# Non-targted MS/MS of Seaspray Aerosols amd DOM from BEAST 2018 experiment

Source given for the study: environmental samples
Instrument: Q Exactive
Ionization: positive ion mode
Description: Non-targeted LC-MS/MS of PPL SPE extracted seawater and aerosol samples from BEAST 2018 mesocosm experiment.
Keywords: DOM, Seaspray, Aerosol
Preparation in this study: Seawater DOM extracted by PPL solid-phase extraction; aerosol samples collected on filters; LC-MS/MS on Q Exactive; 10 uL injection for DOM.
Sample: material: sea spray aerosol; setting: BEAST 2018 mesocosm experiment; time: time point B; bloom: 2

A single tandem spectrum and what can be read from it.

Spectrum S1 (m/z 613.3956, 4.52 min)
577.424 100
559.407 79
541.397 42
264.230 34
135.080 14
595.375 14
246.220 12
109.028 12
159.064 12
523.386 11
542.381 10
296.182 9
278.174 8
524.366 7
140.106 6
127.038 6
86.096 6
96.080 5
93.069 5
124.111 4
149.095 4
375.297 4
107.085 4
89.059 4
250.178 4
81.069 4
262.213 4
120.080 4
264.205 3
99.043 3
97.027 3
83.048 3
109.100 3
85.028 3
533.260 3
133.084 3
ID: Small ions: 159.064 C7H11O4+, 140.106 C8H14NO+, 135.080 C9H11O+, 109.028 C6H5O2+, 96.080 C6H10N+, 86.096 C5H12N+.
